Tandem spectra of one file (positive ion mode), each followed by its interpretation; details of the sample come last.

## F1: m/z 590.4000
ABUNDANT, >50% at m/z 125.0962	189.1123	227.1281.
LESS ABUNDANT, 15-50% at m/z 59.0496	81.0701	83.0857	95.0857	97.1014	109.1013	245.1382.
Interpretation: Tentative formulas, best first: C29H56N3O9+ (100% of fragment height). Low-mass fragments fit 109.1013 C8H13+, 97.1014 C7H13+, 95.0857 C7H11+, 83.0857 C6H11+, 81.0701 C6H9+, 59.0496 C3H7O+. Observed at 231 s.

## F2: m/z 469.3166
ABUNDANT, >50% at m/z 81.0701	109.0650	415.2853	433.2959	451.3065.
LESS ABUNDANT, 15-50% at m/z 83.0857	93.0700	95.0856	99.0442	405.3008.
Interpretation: Best ion formula, uncertain: C23H49O7S+. A better scan would help confirm this. (p = 0.67). Observed at 230 s.
Ranked candidates for C23H48O7S [M+H]+: 30% OCCOCCOCCOCCOCCOCCOCCCCCCCCCCCS | 3% CCCCCCCCCCC(S)OCCOCCOCCOCCOCCOCCO | 67% other
Peak assignments: m/z 451.3065 C23H47O6S+ loss of H2O | m/z 433.2959 C23H45O5S+ loss of 2 H2O | m/z 415.2853 C23H43O4S+ loss of 3 H2O | m/z 405.3008 C22H45O4S+ loss of CH2O2 + H2O | m/z 109.0650 C7H9O+ | m/z 99.0442 C5H7O2+ | m/z 95.0856 C7H11+ | m/z 93.0700 C7H9+ | m/z 83.0857 C6H11+ | m/z 81.0701 C6H9+

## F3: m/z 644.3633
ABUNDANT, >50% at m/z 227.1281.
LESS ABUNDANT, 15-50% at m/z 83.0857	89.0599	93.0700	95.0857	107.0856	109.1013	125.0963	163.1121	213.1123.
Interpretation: Tentative formulas, best first: C32H54NO12+ (95% of fragment height). Low-mass fragments fit 109.1013 C8H13+, 107.0856 C8H11+, 95.0857 C7H11+, 93.0700 C7H9+, 89.0599 C4H9O2+, 83.0857 C6H11+. Often a marker: 89.0599 (polyethylene glycol unit); isomers are possible. Observed at 224 s.

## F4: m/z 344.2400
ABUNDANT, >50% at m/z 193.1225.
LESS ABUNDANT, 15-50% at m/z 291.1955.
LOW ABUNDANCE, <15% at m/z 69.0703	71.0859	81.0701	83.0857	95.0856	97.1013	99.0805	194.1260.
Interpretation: Low-mass fragments fit 97.1013 C7H13+, 95.0856 C7H11+, 83.0857 C6H11+, 81.0701 C6H9+, 71.0859 C5H11+, 69.0703 C5H9+. Observed at 232 s.

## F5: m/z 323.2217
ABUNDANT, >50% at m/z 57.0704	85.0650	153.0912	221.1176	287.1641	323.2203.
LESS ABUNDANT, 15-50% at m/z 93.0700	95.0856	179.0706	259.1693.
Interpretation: Best ion formula, uncertain: C19H31O4+. (p = 0.56). Observed at 217 s.
Peak assignments: m/z 323.2203 precursor | m/z 259.1693 C17H23O2+ loss of C2H8O2 | m/z 221.1176 C13H17O3+ | m/z 179.0706 C10H11O3+ | m/z 153.0912 C9H13O2+ | m/z 95.0856 C7H11+ | m/z 93.0700 C7H9+ | m/z 85.0650 C5H9O+ | m/z 57.0704 C4H9+

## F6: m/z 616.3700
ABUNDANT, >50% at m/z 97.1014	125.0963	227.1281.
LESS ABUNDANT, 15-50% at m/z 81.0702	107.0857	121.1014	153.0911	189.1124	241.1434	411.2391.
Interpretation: Best ion formula, uncertain: C31H54NO11+. (p = 0.59). Observed at 221 s.
Peak assignments: m/z 411.2391 C22H35O7+ | m/z 241.1434 C13H21O4+ | m/z 227.1281 C12H19O4+ | m/z 189.1124 C9H17O4+ | m/z 153.0911 C9H13O2+ | m/z 107.0857 C8H11+ | m/z 97.1014 C7H13+ | m/z 81.0702 C6H9+

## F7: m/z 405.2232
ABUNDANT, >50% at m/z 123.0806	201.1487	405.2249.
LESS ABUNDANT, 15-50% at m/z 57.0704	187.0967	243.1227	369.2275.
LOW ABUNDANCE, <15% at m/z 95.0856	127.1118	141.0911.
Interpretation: Best ion formula, uncertain: C21H34NaO6+. Another ion of the same compound would help confirm this. (p = 0.71). Observed at 224 s.
Peak assignments: m/z 405.2249 precursor | m/z 243.1227 C12H19O5+ | m/z 201.1487 C11H21O3+ | m/z 187.0967 C9H15O4+ | m/z 141.0911 C8H13O2+ | m/z 127.1118 C8H15O+ | m/z 95.0856 C7H11+ | m/z 57.0704 C4H9+

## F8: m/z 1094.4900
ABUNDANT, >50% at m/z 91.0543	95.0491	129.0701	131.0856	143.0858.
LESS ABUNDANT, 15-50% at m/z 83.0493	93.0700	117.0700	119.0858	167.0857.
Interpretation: Low-mass fragments fit 143.0858 C11H11+, 131.0856 C10H11+, 129.0701 C10H9+, 119.0858 C9H11+, 117.0700 C9H9+, 93.0700 C7H9+, 91.0543 C7H7+. Often a marker: 91.0543 (benzyl or tropylium); isomers are possible. Observed at 231 s.

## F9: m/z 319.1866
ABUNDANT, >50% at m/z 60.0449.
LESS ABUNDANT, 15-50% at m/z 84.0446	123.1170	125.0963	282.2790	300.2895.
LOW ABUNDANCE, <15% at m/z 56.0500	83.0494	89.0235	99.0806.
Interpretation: Best ion formula, uncertain: C17H28NaO4+. Some main peaks are unassigned, so the spectrum may be mixed. Observed at 220 s.

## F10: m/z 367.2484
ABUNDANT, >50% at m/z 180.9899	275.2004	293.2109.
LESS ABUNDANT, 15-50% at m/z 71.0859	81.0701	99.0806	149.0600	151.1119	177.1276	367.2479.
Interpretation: Ion C21H35O5+, likely [M+H]+ of C21H34O5; structure open. (p = 0.75). Observed at 220 s.
Peak assignments: m/z 367.2479 precursor | m/z 293.2109 C18H29O3+ loss of C3H6O2 | m/z 275.2004 C18H27O2+ loss of C3H8O3 | m/z 177.1276 C12H17O+ | m/z 151.1119 C10H15O+ | m/z 149.0600 C9H9O2+ | m/z 99.0806 C6H11O+ | m/z 81.0701 C6H9+ | m/z 71.0859 C5H11+

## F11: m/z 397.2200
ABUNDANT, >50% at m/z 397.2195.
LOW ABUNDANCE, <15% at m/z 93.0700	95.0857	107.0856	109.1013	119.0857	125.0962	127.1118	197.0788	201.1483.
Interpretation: Best ion formula, uncertain: C19H34NaO7+. Another ion of the same compound would help confirm this. (p = 0.76). Observed at 218 s.
Peak assignments: m/z 397.2195 precursor | m/z 201.1483 C11H21O3+ | m/z 197.0788 C8H14NaO4+ | m/z 127.1118 C8H15O+ | m/z 119.0857 C9H11+ | m/z 109.1013 C8H13+ | m/z 107.0856 C8H11+ | m/z 95.0857 C7H11+ | m/z 93.0700 C7H9+

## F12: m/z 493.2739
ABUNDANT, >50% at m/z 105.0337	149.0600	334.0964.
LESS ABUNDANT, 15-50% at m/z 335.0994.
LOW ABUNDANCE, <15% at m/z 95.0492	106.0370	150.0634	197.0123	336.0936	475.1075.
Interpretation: Best ion formula, uncertain: C29H37N2O5+. A better scan would help confirm this. (p = 0.72). Observed at 227 s.
Peak assignments: m/z 334.0964 C19H14N2O4+• | m/z 149.0600 C9H9O2+ | m/z 105.0337 C7H5O+ | m/z 95.0492 C6H7O+

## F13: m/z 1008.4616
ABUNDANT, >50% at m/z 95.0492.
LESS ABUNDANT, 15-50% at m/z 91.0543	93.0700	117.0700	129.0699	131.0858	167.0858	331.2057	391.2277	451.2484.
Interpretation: Low-mass fragments fit 131.0858 C10H11+, 129.0699 C10H9+, 117.0700 C9H9+, 93.0700 C7H9+, 91.0543 C7H7+. Often a marker: 91.0543 (benzyl or tropylium); isomers are possible. Observed at 223 s.

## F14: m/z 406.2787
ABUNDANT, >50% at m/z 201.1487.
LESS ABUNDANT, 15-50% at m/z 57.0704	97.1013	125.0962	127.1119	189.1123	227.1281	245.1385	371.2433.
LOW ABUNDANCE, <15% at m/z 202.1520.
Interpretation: Best ion formula, uncertain: C20H40NO7+. Observed at 226 s.
Peak assignments: m/z 371.2433 C20H35O6+ loss of H2O + NH3 | m/z 245.1385 C12H21O5+ | m/z 201.1487 C11H21O3+ | m/z 189.1123 C9H17O4+ | m/z 127.1119 C8H15O+ | m/z 97.1013 C7H13+ | m/z 57.0704 C4H9+

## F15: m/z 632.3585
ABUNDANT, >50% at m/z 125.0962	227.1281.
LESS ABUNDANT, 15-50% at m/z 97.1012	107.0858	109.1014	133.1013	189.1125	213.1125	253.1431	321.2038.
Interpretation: Low-mass fragments fit 133.1013 C10H13+, 109.1014 C8H13+, 107.0858 C8H11+, 97.1012 C7H13+. Observed at 221 s.

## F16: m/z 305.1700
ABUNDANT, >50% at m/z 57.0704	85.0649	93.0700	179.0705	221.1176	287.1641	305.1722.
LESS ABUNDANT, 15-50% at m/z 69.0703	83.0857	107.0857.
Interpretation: Best ion formula, uncertain: C16H26NaO4+. Another ion of the same compound would help confirm this. (p = 0.75). Observed at 218 s.
Peak assignments: m/z 305.1722 precursor | m/z 287.1641 C16H24NaO3+ loss of H2O | m/z 221.1176 C13H17O3+ loss of C3H9NaO | m/z 179.0705 C10H11O3+ | m/z 107.0857 C8H11+ | m/z 93.0700 C7H9+ | m/z 85.0649 C5H9O+ | m/z 83.0857 C6H11+ | m/z 69.0703 C5H9+ | m/z 57.0704 C4H9+

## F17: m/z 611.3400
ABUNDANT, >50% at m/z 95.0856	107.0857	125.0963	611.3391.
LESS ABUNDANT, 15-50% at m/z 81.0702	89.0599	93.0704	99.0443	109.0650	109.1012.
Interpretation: Best ion formula, uncertain: C30H52NaO11+. Another ion of the same compound would help confirm this. (p = 0.73). Observed at 221 s.
Peak assignments: m/z 611.3391 precursor | m/z 109.1012 C8H13+ | m/z 109.0650 C7H9O+ | m/z 107.0857 C8H11+ | m/z 99.0443 C5H7O2+ | m/z 95.0856 C7H11+ | m/z 93.0704 C7H9+ | m/z 89.0599 C4H9O2+ | m/z 81.0702 C6H9+

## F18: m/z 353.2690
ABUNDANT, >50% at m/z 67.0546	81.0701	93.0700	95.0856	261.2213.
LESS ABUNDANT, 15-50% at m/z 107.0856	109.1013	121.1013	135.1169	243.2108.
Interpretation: A weak lead: MG 18:3, C21H36O4, [M+H]+. (p = 0.57). Observed at 229 s.
Peak assignments: m/z 261.2213 C18H29O+ loss of C3H8O3 | m/z 243.2108 C18H27+ | m/z 135.1169 C10H15+ | m/z 109.1013 C8H13+ | m/z 107.0856 C8H11+ | m/z 95.0856 C7H11+ | m/z 93.0700 C7H9+ | m/z 81.0701 C6H9+ | m/z 67.0546 C5H7+

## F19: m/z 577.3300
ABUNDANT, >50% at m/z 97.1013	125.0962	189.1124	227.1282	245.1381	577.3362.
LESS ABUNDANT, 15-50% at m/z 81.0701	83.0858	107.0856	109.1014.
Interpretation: Low-mass fragments fit 109.1014 C8H13+, 107.0856 C8H11+, 97.1013 C7H13+, 83.0858 C6H11+, 81.0701 C6H9+. Observed at 222 s.

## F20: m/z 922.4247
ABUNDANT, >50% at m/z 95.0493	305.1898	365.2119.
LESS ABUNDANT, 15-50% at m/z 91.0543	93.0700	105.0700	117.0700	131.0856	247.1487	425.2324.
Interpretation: Low-mass fragments fit 131.0856 C10H11+, 117.0700 C9H9+, 105.0700 C8H9+, 93.0700 C7H9+, 91.0543 C7H7+. Often a marker: 91.0543 (benzyl or tropylium); isomers are possible. Observed at 219 s.

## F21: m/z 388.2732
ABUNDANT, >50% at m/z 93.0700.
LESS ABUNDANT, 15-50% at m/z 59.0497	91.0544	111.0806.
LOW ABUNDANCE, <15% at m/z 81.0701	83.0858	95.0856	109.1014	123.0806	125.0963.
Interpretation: Ion C20H38NO6+, likely [M+NH4]+ of C20H34O6; structure open. (p = 0.84). Observed at 222 s.
Peak assignments: m/z 111.0806 C7H11O+ | m/z 109.1014 C8H13+ | m/z 95.0856 C7H11+ | m/z 93.0700 C7H9+ | m/z 91.0544 C7H7+ | m/z 83.0858 C6H11+ | m/z 81.0701 C6H9+ | m/z 59.0497 C3H7O+

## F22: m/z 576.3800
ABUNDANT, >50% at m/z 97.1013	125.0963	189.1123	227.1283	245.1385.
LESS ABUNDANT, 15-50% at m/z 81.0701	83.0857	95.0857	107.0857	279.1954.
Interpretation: Tentative formulas, best first: C33H55NO5P+ (100% of fragment height). Low-mass fragments fit 107.0857 C8H11+, 97.1013 C7H13+, 95.0857 C7H11+, 83.0857 C6H11+, 81.0701 C6H9+. Observed at 223 s.

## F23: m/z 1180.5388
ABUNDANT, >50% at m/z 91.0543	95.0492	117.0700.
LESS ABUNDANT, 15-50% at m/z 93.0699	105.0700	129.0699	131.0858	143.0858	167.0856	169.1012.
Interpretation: Low-mass fragments fit 169.1012 C13H13+, 143.0858 C11H11+, 131.0858 C10H11+, 129.0699 C10H9+, 117.0700 C9H9+, 105.0700 C8H9+, 93.0699 C7H9+, 91.0543 C7H7+. Often a marker: 91.0543 (benzyl or tropylium); isomers are possible. Observed at 232 s.

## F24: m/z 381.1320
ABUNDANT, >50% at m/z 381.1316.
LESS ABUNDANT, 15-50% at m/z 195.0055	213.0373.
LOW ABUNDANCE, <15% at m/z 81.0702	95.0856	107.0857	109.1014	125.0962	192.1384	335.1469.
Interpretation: Ion C20H22NaO6+, likely [M+Na]+ of C20H22O6; structure open. (p = 0.79). Observed at 220 s.
Ranked candidates for C20H22O6 [M+Na]+: 26% Triethylene glycol dibenzoate, O=C(OCCOCCOCCOC(=O)c1ccccc1)c1ccccc1 | 3% O=Cc1ccccc1OCCOCCOCCOc1ccccc1C=O | 71% other
Peak assignments: m/z 381.1316 precursor | m/z 213.0373 C7H10NaO6+ | m/z 109.1014 C8H13+ | m/z 107.0857 C8H11+ | m/z 95.0856 C7H11+ | m/z 81.0702 C6H9+

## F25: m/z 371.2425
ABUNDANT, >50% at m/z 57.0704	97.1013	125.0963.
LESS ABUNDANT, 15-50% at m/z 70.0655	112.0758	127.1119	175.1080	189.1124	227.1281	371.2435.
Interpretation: Low-mass fragments fit 97.1013 C7H13+, 70.0655 C4H8N+, 57.0704 C4H9+. Often a marker: 70.0655 (proline immonium); isomers are possible. Observed at 227 s.

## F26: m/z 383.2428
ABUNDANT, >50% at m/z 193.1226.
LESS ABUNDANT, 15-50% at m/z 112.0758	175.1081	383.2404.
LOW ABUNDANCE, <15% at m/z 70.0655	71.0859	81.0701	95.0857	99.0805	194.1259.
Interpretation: Low-mass fragments fit 95.0857 C7H11+, 81.0701 C6H9+, 71.0859 C5H11+, 70.0655 C4H8N+. Observed at 224 s.

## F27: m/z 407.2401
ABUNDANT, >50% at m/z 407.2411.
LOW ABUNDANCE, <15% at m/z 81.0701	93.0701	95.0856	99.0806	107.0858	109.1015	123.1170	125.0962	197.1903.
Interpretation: Best ion formula, uncertain: C21H36NaO6+. (p = 0.64). Observed at 220 s.
Peak assignments: m/z 407.2411 precursor | m/z 197.1903 C13H25O+ | m/z 123.1170 C9H15+ | m/z 109.1015 C8H13+ | m/z 107.0858 C8H11+ | m/z 99.0806 C6H11O+ | m/z 95.0856 C7H11+ | m/z 93.0701 C7H9+ | m/z 81.0701 C6H9+

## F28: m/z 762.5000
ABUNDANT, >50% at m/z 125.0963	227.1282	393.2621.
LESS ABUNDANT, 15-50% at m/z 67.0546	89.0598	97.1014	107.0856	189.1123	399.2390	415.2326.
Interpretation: Ion C39H72NO13+, likely [M+NH4]+ of C39H68O13; structure open. (p = 0.76). Observed at 231 s.
Peak assignments: m/z 415.2326 C21H35O8+ | m/z 399.2390 C21H35O7+ | m/z 393.2621 C23H37O5+ | m/z 227.1282 C12H19O4+ | m/z 189.1123 C9H17O4+ | m/z 107.0856 C8H11+ | m/z 97.1014 C7H13+ | m/z 89.0598 C4H9O2+ | m/z 67.0546 C5H7+

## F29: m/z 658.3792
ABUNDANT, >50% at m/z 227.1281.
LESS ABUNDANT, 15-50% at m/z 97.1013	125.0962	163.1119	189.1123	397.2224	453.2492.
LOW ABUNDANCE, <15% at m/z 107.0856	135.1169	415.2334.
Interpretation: Ion C33H56NO12+, likely [M+NH4]+ of C33H52O12; structure open. A better scan would help confirm this. (p = 0.71). Observed at 230 s.
Peak assignments: m/z 453.2492 C24H37O8+ | m/z 415.2334 C21H35O8+ | m/z 397.2224 C21H33O7+ | m/z 227.1281 C12H19O4+ | m/z 189.1123 C9H17O4+ | m/z 163.1119 C11H15O+ | m/z 135.1169 C10H15+ | m/z 107.0856 C8H11+ | m/z 97.1013 C7H13+

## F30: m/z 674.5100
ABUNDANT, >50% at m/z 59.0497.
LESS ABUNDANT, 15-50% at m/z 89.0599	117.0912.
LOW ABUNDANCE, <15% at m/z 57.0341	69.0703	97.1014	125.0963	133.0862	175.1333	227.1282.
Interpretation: Likely PPG (11), CC(O)COC(C)COC(C)COC(C)COC(C)COC(C)COC(C)COC(C)COC(C)COC(C)COC(C)CO (C33H68O12, [M+NH4]+). (p = 0.87). Observed at 223 s.
Ranked candidates for C33H68O12 [M+NH4]+: 87% PPG (11), CC(O)COC(C)COC(C)COC(C)COC(C)COC(C)COC(C)COC(C)COC(C)COC(C)COC(C)CO | 13% other
Peak assignments: m/z 227.1282 C12H19O4+ | m/z 175.1333 C9H19O3+ | m/z 133.0862 C6H13O3+ | m/z 117.0912 C6H13O2+ | m/z 97.1014 C7H13+ | m/z 89.0599 C4H9O2+ (piece *COC(C)CO) | m/z 69.0703 C5H9+ | m/z 59.0497 C3H7O+ | m/z 57.0341 C3H5O+

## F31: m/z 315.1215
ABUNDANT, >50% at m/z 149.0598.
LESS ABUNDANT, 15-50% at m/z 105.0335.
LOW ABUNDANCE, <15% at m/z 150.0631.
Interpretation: Likely Diethylene glycol dibenzoate, O=C(OCCOCCOC(=O)c1ccccc1)c1ccccc1 (C18H18O5, [M+H]+). (p = 0.84). Observed at 226 s.
Ranked candidates for C18H18O5 [M+H]+: 84% Diethylene glycol dibenzoate, O=C(OCCOCCOC(=O)c1ccccc1)c1ccccc1 | 16% other
Peak assignments: m/z 149.0598 C9H9O2+ (piece *CCOC(=O)c1ccccc1) | m/z 105.0335 C7H5O+ benzoyl

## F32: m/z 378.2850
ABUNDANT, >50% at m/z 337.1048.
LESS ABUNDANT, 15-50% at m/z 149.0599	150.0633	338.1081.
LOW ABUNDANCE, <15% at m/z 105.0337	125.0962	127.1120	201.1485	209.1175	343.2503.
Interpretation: Composition C19H40NO6+; not identified further. A better scan would help confirm this. Some main peaks are unassigned, so the spectrum may be mixed. Observed at 227 s.

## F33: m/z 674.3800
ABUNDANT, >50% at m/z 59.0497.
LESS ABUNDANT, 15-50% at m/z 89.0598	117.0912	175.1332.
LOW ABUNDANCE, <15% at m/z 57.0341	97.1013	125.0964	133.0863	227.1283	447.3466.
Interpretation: Low-mass fragments fit 97.1013 C7H13+, 89.0598 C4H9O2+, 59.0497 C3H7O+, 57.0341 C3H5O+. Often a marker: 89.0598 (polyethylene glycol unit); isomers are possible. Observed at 222 s.

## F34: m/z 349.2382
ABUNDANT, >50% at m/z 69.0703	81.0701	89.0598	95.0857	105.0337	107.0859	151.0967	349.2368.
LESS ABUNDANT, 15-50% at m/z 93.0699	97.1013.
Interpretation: Best ion formula, uncertain: C21H33O4+. (p = 0.81). Observed at 226 s.
Peak assignments: m/z 349.2368 precursor | m/z 151.0967 C6H15O4+ | m/z 107.0859 C8H11+ | m/z 105.0337 C7H5O+ | m/z 97.1013 C7H13+ | m/z 95.0857 C7H11+ | m/z 93.0699 C7H9+ | m/z 81.0701 C6H9+ | m/z 69.0703 C5H9+

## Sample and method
Sample origin: Homo sapiens
MS platform: Q Exactive
Run details: extract: ethanol-water (9:1); method: C18 reverse phase, positive ESI, Q Exactive; material: arm skin swab; time: day 14
Accession: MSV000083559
